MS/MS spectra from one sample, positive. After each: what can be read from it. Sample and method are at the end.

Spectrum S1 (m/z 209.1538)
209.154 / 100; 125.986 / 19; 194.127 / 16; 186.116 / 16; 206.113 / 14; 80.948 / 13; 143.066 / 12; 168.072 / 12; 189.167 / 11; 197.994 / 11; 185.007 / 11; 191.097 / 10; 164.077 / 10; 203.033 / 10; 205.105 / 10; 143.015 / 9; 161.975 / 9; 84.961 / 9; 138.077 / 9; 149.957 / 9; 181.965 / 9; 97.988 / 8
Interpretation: Tentative composition C13H21O2+. Some main peaks are unassigned, so the spectrum may be mixed. tR 417 s.

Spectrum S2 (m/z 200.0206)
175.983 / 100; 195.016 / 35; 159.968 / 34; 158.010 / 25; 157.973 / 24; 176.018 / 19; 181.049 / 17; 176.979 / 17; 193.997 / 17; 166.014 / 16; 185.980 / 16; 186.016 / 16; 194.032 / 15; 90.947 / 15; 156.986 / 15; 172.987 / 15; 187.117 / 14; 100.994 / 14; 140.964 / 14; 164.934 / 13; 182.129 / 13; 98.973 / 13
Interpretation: Losses from the precursor: C2H2O to 158.010, C3H6 to 157.973. tR 467 s.

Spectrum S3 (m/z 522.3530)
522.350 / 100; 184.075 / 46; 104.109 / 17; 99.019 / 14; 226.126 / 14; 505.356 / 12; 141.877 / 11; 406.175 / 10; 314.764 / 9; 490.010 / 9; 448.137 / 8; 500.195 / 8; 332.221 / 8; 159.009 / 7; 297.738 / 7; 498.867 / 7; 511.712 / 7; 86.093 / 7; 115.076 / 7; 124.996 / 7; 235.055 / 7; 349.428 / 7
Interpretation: Tentative composition C26H53NO7P+. tR 521 s.

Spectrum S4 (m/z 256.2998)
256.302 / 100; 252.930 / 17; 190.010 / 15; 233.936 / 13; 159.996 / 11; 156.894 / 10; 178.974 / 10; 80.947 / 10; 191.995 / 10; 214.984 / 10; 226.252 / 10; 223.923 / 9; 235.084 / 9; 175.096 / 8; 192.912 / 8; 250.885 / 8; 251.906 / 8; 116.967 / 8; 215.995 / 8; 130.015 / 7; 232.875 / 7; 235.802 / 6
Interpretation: Tentative composition C17H38N+. tR 538 s.

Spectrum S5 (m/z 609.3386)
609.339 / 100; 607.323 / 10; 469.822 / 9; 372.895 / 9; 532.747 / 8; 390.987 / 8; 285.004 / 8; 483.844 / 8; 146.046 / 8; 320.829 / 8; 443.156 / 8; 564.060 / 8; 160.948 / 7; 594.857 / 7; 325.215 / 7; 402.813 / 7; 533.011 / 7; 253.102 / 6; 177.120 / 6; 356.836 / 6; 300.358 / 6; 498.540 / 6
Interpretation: Tentative composition C34H50NaO8+. Another ion of the same compound would help confirm this. tR 585 s.

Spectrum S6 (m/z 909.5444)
283.018 / 100 = C6H13NaO9P+; 909.547 / 47 = C47H83NaO13P+ precursor; 627.539 / 17 = C36H77NaO4P+; 305.978 / 12; 650.519 / 12; 628.533 / 12; 649.524 / 11; 342.303 / 9; 907.610 / 8; 332.972 / 7; 480.899 / 7; 754.552 / 7; 414.767 / 6; 506.754 / 6; 663.404 / 6; 752.902 / 6; 121.100 / 6 = C9H13+; 468.511 / 6; 124.993 / 6; 590.643 / 6; 179.107 / 5 = C11H15O2+; 542.990 / 5
Interpretation: Likely the lipid PI 38:4 (C47H83O13P, [M+Na]+). Estimated probability 0.74. tR 618 s.

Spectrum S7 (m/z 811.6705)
184.073 / 100 = C5H15NO4P+; 264.268 / 33 = C18H34N+; 808.570 / 24; 627.536 / 20; 811.664 / 16 = C47H92N2O6P+ precursor; 792.670 / 15; 630.621 / 14 = C42H80NO2+ (loss of C5H12NO4P); 809.590 / 13; 793.668 / 9; 125.001 / 8 = C2H6O4P+; 146.979 / 6; 628.540 / 6; 625.521 / 5; 185.074 / 4; 808.662 / 4
Interpretation: Likely the lipid SM 42:3;O2 (C47H91N2O6P, [M+H]+). Estimated probability 0.74. tR 657 s.

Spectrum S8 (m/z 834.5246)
184.071 / 100; 834.522 / 37 = C44H78NNaO10P+ precursor; 207.996 / 19; 651.549 / 14; 652.533 / 12; 653.547 / 8; 341.303 / 6 = C21H41O3+; 832.510 / 6; 185.084 / 5; 184.893 / 4; 120.964 / 4
Interpretation: Tentative composition C44H78NNaO10P+. Estimated probability 0.57. tR 716 s.

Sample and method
Mass spectrometer: maXis
Sample metadata: run type: pooled QC
Project: CalTech murine model autism study
Tags: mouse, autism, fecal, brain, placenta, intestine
